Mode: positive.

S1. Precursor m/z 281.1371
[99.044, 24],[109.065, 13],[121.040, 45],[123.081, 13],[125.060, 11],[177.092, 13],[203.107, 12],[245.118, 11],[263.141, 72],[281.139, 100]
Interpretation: By mass alone: 125.060 C7H9O2+, 123.081 C8H11O+, 109.065 C7H9O+, 99.044 C5H7O2+. Formula: undetermined. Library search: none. It comes off at 2.6 min.

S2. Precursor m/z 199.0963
[95.049, 87] <C6H7O+>,[99.044, 42] <C5H7O2+>,[123.044, 64] <C7H7O2+>,[135.081, 49] <C9H11O+>,[139.075, 74] <C8H11O2+>,[140.047, 100] <C7H8O3+•>,[153.092, 28] <C9H13O2+>,[155.070, 27] <C8H11O3+>,[163.076, 34] <C10H11O2+>,[199.095, 28] <C10H15O4+ precursor>
Interpretation: C10H15O4+; most likely C10H14O4 as [M+H]+. No structure assigned. A better scan would help confirm this. Confidence 0.79. It comes off at 0.7 min.

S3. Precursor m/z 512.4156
[57.070, 57] <C4H9+>,[71.086, 50] <C5H11+>,[85.101, 29] <C6H13+>,[87.044, 6] <C4H7O2+>,[89.060, 100] <C4H9O2+>,[91.891, 11],[133.086, 60] <C6H13O3+>,[177.112, 12] <C8H17O4+>,[327.202, 11] <C14H31O8+>,[510.417, 6]
Interpretation: [M+NH4]+ of C26H54O8; a weak lead is Dodecylheptaglycol, CCCCCCCCCCCCOCCOCCOCCOCCOCCOCCOCCO or something close to it. Likely class: Organooxygen compounds. Confidence 0.52. It comes off at 5.5 min.
Possible structures for C26H54O8 [M+NH4]+ (probability): Dodecylheptaglycol, CCCCCCCCCCCCOCCOCCOCCOCCOCCOCCOCCO (52%); not listed (48%)

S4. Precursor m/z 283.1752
[87.044, 2],[89.060, 100] <C4H9O2+ from *CCOCCO>,[99.044, 2],[133.086, 42] <C6H13O3+ from *CCOCCOCCO>,[177.113, 7] <C8H17O4+ from *CCOCCOCCOCCO>,[201.128, 2],[223.095, 4],[225.110, 3],[265.143, 6],[271.998, 2]
Interpretation: [M+H]+ of C12H26O7, probably Hexaethylene glycol, OCCOCCOCCOCCOCCOCCO. Likely class: Organooxygen compounds. Confidence 0.82. It comes off at 1.5 min.
Possible structures for C12H26O7 [M+H]+ (probability): Hexaethylene glycol, OCCOCCOCCOCCOCCOCCO (82%); not listed (18%)

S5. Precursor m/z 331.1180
[81.071, 11] <C6H9+>,[99.044, 7] <C5H7O2+>,[137.060, 12] <C8H9O2+>,[183.081, 7] <C13H11O+>,[211.075, 7] <C14H11O2+>,[225.092, 7],[238.063, 8] <C15H10O3+•>,[271.097, 8] <C16H15O4+>,[299.094, 8],[331.118, 100] <C18H19O6+ precursor>
Interpretation: Best ion formula, uncertain: C18H19O6+. Confidence 0.79. It comes off at 4.2 min.

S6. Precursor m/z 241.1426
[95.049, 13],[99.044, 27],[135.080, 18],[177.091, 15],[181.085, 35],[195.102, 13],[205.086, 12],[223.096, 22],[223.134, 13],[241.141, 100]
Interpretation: Losses from the precursor: C2H6O to 195.102. By mass alone: 135.080 C9H11O+, 99.044 C5H7O2+, 95.049 C6H7O+. Formula: undetermined. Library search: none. It comes off at 1.7 min.

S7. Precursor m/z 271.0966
[119.049, 13] <C8H7O+>,[153.070, 16] <C12H9+>,[154.123, 16],[155.085, 13] <C12H11+>,[165.070, 54] <C13H9+>,[183.081, 52] <C13H11O+>,[193.065, 18] <C14H9O+>,[211.076, 57] <C14H11O2+>,[221.060, 23] <C15H9O2+>,[271.097, 100] <C16H15O4+ precursor>
Interpretation: [M+H]+ of C16H14O4; a weak lead is COc1cc(C=Cc2ccc(O)c(C=O)c2)ccc1O or something close to it. Confidence 0.50. It comes off at 2.4 min.
Possible structures for C16H14O4 [M+H]+ (probability): COc1cc(C=Cc2ccc(O)c(C=O)c2)ccc1O (12%); COc1cc(C=Cc2ccc(O)cc2)cc(C=O)c1O (in silico) (5%); not listed (83%)

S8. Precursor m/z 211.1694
[99.044, 17] <C5H7O2+>,[105.034, 54],[105.070, 19] <C8H9+>,[107.086, 35] <C8H11+>,[109.065, 13] <C7H9O+>,[119.086, 25],[133.101, 17] <C10H13+>,[149.060, 100],[153.091, 43] <C9H13O2+>,[175.148, 14] <C13H19+>
Interpretation: C13H23O2+; most likely C13H22O2 as [M+H]+. No structure assigned. Confidence 0.90. It comes off at 3.1 min.

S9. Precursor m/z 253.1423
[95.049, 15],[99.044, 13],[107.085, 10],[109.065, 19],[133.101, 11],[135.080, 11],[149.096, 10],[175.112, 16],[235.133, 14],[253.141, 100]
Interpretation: Losses from the precursor: H2O to 235.133, C6H10O4 to 107.085. By mass alone: 149.096 C10H13O+, 135.080 C9H11O+, 133.101 C10H13+, 109.065 C7H9O+, 107.085 C8H11+, 99.044 C5H7O2+, 95.049 C6H7O+. Formula: undetermined. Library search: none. It comes off at 2.5 min.

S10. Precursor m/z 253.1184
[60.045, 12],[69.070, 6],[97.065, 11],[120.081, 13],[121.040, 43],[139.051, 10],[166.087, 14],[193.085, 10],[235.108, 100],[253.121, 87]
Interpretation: Losses from the precursor: H2O to 235.108. Ranked ion formulas (unconfirmed): C12H17N2O4+, score 0.96. Top candidate: [M+H]+ of C12H16N2O4. Under C12H17N2O4+: peaks explained: 235.108 C12H15N2O3+, 166.087 C9H12NO2+, 139.051 C6H7N2O2+, 121.040 C6H5N2O+, 120.081 C8H10N+, 97.065 C6H9O+, 69.070 C5H9+, 60.045 C2H6NO+. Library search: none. It comes off at 0.7 min.

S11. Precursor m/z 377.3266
[57.070, 81] <C4H9+>,[71.086, 80] <C5H11+>,[85.101, 46] <C6H13+>,[89.060, 100],[107.071, 7] <C4H11O3+>,[133.086, 52],[177.113, 15],[195.123, 41] <C8H19O5+>,[314.061, 7],[377.323, 6] <C21H45O5+ precursor>
Interpretation: [M+H]+ of C21H44O5; a weak lead is 2-[2-[2-(2-tridecoxyethoxy)ethoxy]ethoxy]ethanol, CCCCCCCCCCCCCOCCOCCOCCOCCO or something close to it. Likely class: Organooxygen compounds. Confidence 0.58. It comes off at 5.9 min.
Possible structures for C21H44O5 [M+H]+ (probability): 2-[2-[2-(2-tridecoxyethoxy)ethoxy]ethoxy]ethanol, CCCCCCCCCCCCCOCCOCCOCCOCCO (58%); not listed (42%)

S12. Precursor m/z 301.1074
[97.065, 10] <C6H9O+>,[141.091, 13],[153.070, 8] <C12H9+>,[181.065, 21] <C13H9O+>,[195.081, 10] <C14H11O+>,[213.091, 11] <C14H13O2+>,[223.076, 8] <C15H11O2+>,[226.063, 8] <C14H10O3+•>,[241.086, 18] <C15H13O3+>,[301.107, 100] <C17H17O5+ precursor>
Interpretation: C17H17O5+; most likely C17H16O5 as [M+H]+. No structure assigned. Confidence 0.79. It comes off at 3.7 min.
Possible structures for C17H16O5 [M+H]+ (probability): COc1cc(C=Cc2cc(C=O)c(O)c(OC)c2)ccc1O (12%); COc1cc(C=Cc2cc(C=O)cc(OC)c2O)ccc1O (in silico) (5%); not listed (83%)

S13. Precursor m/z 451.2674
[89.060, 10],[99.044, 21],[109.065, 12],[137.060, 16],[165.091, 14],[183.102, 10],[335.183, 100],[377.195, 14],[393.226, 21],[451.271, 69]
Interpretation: By mass alone: 137.060 C8H9O2+, 109.065 C7H9O+, 99.044 C5H7O2+, 89.060 C4H9O2+. Ranked ion formulas (unconfirmed): C23H40NaO7+, score 0.37. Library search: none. It comes off at 3.7 min.

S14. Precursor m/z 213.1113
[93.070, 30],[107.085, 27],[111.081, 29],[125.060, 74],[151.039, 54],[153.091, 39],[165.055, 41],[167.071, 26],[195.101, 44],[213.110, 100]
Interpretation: Losses from the precursor: H2O to 195.101, C2H4O2 to 153.091. By mass alone: 167.071 C9H11O3+, 125.060 C7H9O2+, 111.081 C7H11O+, 107.085 C8H11+, 93.070 C7H9+. Formula: undetermined. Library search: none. It comes off at 1.0 min.

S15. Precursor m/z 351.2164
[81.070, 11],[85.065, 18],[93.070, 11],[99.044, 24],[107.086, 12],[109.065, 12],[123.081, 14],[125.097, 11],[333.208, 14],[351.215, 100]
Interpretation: By mass alone: 125.097 C8H13O+, 109.065 C7H9O+, 107.086 C8H11+, 99.044 C5H7O2+, 93.070 C7H9+, 85.065 C5H9O+, 81.070 C6H9+. Formula: undetermined. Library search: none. It comes off at 4.0 min.

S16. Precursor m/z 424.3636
[57.070, 44] <C4H9+>,[71.086, 38] <C5H11+>,[85.101, 36] <C6H13+>,[89.060, 100],[93.037, 8],[119.053, 8],[133.086, 58],[177.113, 15],[239.148, 23] <C10H23O6+>,[407.337, 21] <C22H47O6+>
Interpretation: [M+NH4]+ of C22H46O6; a weak lead is Laureth-5, CCCCCCCCCCCCOCCOCCOCCOCCOCCO or something close to it. Confidence 0.68. It comes off at 5.6 min.
Possible structures for C22H46O6 [M+NH4]+ (probability): Laureth-5, CCCCCCCCCCCCOCCOCCOCCOCCOCCO (68%); CCCCCC(C)CCCCCOCCOCCOCCOCCOCCO (7%); CCCCCCCCC(C)CCOCCOCCOCCOCCOCCO (6%); CCCCCCC(C)CCCCOCCOCCOCCOCCOCCO (3%); not listed (16%)

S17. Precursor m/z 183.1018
[81.070, 33] <C6H9+>,[95.049, 54] <C6H7O+>,[95.086, 54] <C7H11+>,[113.964, 100],[123.044, 67] <C7H7O2+>,[123.080, 88] <C8H11O+>,[125.060, 60] <C7H9O2+>,[131.975, 33],[137.096, 44] <C9H13O+>,[165.091, 57] <C10H13O2+>
Interpretation: C10H15O3+; most likely C10H14O3 as [M+H]+. No structure assigned. Confidence 0.81. It comes off at 5.0 min.

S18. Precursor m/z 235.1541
[81.034, 18] <C5H5O+>,[89.060, 100] <C4H9O2+>,[95.049, 17] <C6H7O+>,[101.060, 29] <C5H9O2+>,[107.086, 13] <C8H11+>,[109.065, 15] <C7H9O+>,[133.086, 13] <C6H13O3+>,[135.080, 31] <C9H11O+>,[175.112, 28],[217.123, 13]
Interpretation: C11H23O5+; most likely C11H22O5 as [M+H]+. No structure assigned. Confidence 0.85. It comes off at 2.8 min.

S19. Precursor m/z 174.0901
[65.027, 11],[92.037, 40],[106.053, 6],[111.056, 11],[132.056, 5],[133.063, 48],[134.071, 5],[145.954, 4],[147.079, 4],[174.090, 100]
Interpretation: By mass alone: 134.071 C7H8N3+, 132.056 C7H6N3+. Formula: undetermined. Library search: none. It comes off at 8.2 min.

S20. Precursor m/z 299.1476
[95.049, 21] <C6H7O+>,[99.044, 45] <C5H7O2+>,[109.065, 29] <C7H9O+>,[123.081, 13] <C8H11O+>,[127.076, 15] <C7H11O2+>,[181.086, 16] <C10H13O3+>,[203.107, 17] <C13H15O2+>,[245.117, 16],[281.139, 27],[299.147, 100] <C13H24NaO6+ precursor>
Interpretation: Best ion formula, uncertain: C13H24NaO6+. A better scan would help confirm this. Confidence 0.60. It comes off at 2.2 min.

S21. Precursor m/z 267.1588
[99.044, 41] <C5H7O2+>,[101.060, 25] <C5H9O2+>,[109.065, 27] <C7H9O+>,[149.096, 36] <C10H13O+>,[191.107, 38] <C12H15O2+>,[209.117, 37] <C12H17O3+>,[231.138, 32] <C15H19O2+>,[249.113, 76],[249.149, 49] <C15H21O3+>,[267.159, 100] <C15H23O4+ precursor>
Interpretation: Best ion formula, uncertain: C15H23O4+. A better scan would help confirm this. Confidence 0.84. It comes off at 2.6 min.

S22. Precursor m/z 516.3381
[73.029, 3],[73.065, 3],[87.044, 31] <C4H7O2+>,[89.060, 100] <C4H9O2+>,[91.890, 3],[109.065, 2],[131.071, 6] <C6H11O3+>,[133.086, 45] <C6H13O3+>,[177.112, 9] <C8H17O4+>,[381.843, 2]
Interpretation: Best ion formula, uncertain: C23H50NO11+. Confidence 0.67. It comes off at 3.4 min.
Possible structures for C23H46O11 [M+NH4]+ (probability): C=CCOCCOCCOCCOCCOCCOCCOCCOCCOCCOCCO (15%); C=C(C)OCCOCCOCCOCCOCCOCCOCCOCCOCCOCCO (in silico) (7%); not listed (78%)

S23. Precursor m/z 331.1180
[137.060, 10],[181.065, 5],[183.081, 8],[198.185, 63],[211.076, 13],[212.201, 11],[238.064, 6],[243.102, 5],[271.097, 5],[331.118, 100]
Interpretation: C18H19O6+; most likely C18H18O6 as [M+H]+. No structure assigned. It comes off at 3.9 min.

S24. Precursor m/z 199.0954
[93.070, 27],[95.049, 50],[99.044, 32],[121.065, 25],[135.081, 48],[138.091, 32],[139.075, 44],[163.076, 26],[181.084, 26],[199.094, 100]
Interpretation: Losses from the precursor: C2H4O2 to 139.075. By mass alone: 138.091 C8H12NO+, 135.081 C9H11O+, 121.065 C8H9O+, 99.044 C5H7O2+, 95.049 C6H7O+, 93.070 C7H9+. Formula: undetermined. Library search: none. It comes off at 0.4 min.

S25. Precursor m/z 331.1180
[137.060, 12] <C8H9O2+>,[149.060, 8] <C9H9O2+>,[165.070, 7] <C13H9+>,[183.080, 7],[211.075, 11] <C14H11O2+>,[238.062, 7] <C15H10O3+•>,[271.096, 7] <C16H15O4+>,[299.091, 24] <C17H15O5+>,[303.122, 10] <C17H19O5+>,[331.118, 100] <C18H19O6+ precursor>
Interpretation: C18H19O6+; most likely C18H18O6 as [M+H]+. No structure assigned. Confidence 0.71. It comes off at 3.6 min.

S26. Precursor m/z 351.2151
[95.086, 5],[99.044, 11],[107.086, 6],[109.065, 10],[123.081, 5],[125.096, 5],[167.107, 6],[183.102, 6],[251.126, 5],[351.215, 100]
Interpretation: By mass alone: 167.107 C10H15O2+, 125.096 C8H13O+, 123.081 C8H11O+, 109.065 C7H9O+, 107.086 C8H11+, 99.044 C5H7O2+, 95.086 C7H11+. Ranked ion formulas (unconfirmed): C18H32NaO5+, score 0.21. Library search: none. It comes off at 3.2 min.

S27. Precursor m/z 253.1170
[121.039, 5] <C6H5N2O+>,[161.097, 3],[193.084, 100] <C9H14NaO3+>,[235.108, 18]
Interpretation: Best ion formula, uncertain: C10H18N2NaO4+. A better scan would help confirm this. Confidence 0.74. It comes off at 1.1 min.

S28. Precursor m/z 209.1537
[71.049, 41] <C4H7O+>,[81.070, 38] <C6H9+>,[93.070, 41] <C7H9+>,[106.041, 47] <C7H6O+•>,[107.086, 38] <C8H11+>,[121.065, 86] <C8H9O+>,[125.060, 50] <C7H9O2+>,[149.060, 100],[177.055, 39],[209.154, 67] <C13H21O2+ precursor>
Interpretation: C13H21O2+; most likely C13H20O2 as [M+H]+. No structure assigned. Confidence 0.91. It comes off at 3.4 min.

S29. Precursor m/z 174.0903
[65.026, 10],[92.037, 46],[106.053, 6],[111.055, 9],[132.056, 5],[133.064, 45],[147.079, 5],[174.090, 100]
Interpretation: Losses from the precursor: HCN to 147.079. By mass alone: 132.056 C7H6N3+. Formula: undetermined. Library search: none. It comes off at 9.7 min.

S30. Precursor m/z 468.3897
[57.070, 39] <C4H9+>,[71.086, 31] <C5H11+>,[85.101, 35] <C6H13+>,[89.060, 100],[91.891, 5],[133.086, 60],[147.048, 5],[177.113, 10],[283.176, 18] <C12H27O7+>,[451.362, 15] <C24H51O7+>
Interpretation: [M+NH4]+ of C24H50O7; a weak lead is Hexaethylene glycol monododecyl ether, CCCCCCCCCCCCOCCOCCOCCOCCOCCOCCO or something close to it. Likely class: Organooxygen compounds. Confidence 0.56. It comes off at 5.6 min.
Possible structures for C24H50O7 [M+NH4]+ (probability): Hexaethylene glycol monododecyl ether, CCCCCCCCCCCCOCCOCCOCCOCCOCCOCCO (56%); not listed (44%)

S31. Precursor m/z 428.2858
[73.065, 6] <C4H9O+>,[85.065, 24] <C5H9O+>,[87.044, 44] <C4H7O2+>,[89.060, 100] <C4H9O2+>,[117.091, 7] <C6H13O2+>,[129.091, 26] <C7H13O2+>,[133.086, 54] <C6H13O3+>,[173.118, 11] <C9H17O3+>,[177.112, 14] <C8H17O4+>,[411.260, 7] <C19H39O9+>
Interpretation: [M+NH4]+ of C19H38O9; best candidate, uncertain: C=CCOCCOCCOCCOCCOCCOCCOCCOCCO. Likely class: Organooxygen compounds. Confidence 0.62. It comes off at 3.0 min.
Possible structures for C19H38O9 [M+NH4]+ (probability): C=CCOCCOCCOCCOCCOCCOCCOCCOCCO (62%); C=C(C)OCCOCCOCCOCCOCCOCCOCCOCCO (5%); not listed (33%)

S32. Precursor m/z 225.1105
[83.022, 9],[97.065, 10] <C6H9O+>,[99.044, 9] <C5H7O2+>,[119.085, 9] <C9H11+>,[123.081, 9] <C8H11O+>,[139.076, 10] <C8H11O2+>,[161.060, 11],[165.053, 38] <C7H10NaO3+>,[165.091, 10] <C10H13O2+>,[225.109, 100] <C10H18NaO4+ precursor>
Interpretation: Best ion formula, uncertain: C10H18NaO4+. A better scan would help confirm this. Confidence 0.82. It comes off at 0.5 min.

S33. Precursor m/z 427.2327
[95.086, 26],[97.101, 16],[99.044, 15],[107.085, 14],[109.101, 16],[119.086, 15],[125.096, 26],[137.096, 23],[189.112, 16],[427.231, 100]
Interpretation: Ranked ion formulas (unconfirmed): C22H35O8+, score 0.69. Under C22H35O8+: fragment formulas: 189.112 C9H17O4+, 137.096 C9H13O+, 125.096 C8H13O+, 119.086 C9H11+, 109.101 C8H13+, 107.085 C8H11+, 99.044 C5H7O2+, 97.101 C7H13+, 95.086 C7H11+. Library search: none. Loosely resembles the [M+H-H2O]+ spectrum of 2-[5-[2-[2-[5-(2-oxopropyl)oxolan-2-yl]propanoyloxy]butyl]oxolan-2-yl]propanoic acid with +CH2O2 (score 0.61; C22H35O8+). It comes off at 4.1 min.

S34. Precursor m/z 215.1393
[61.040, 23],[71.013, 8] <C3H3O2+>,[85.040, 16] <C3H5N2O+>,[95.086, 19] <C7H11+>,[99.044, 9] <C5H7O2+>,[109.101, 10] <C8H13+>,[137.097, 8] <C9H13O+>,[154.123, 8] <C9H16NO+>,[155.107, 89] <C9H15O2+>,[215.140, 100] <C10H19N2O3+ precursor>
Interpretation: [M+H]+ of C10H18N2O3; best candidate, uncertain: Dethiobiotin, CC1NC(=O)NC1CCCCCC(=O)O. Confidence 0.58. It comes off at 2.1 min.
Possible structures for C10H18N2O3 [M+H]+ (probability): Dethiobiotin, CC1NC(=O)NC1CCCCCC(=O)O (58%); not listed (42%)

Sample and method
Species: Homo sapiens
MS platform: Q Exactive
Sample: material: skin swab
Data set: Pharm vs Control Skin study
Repository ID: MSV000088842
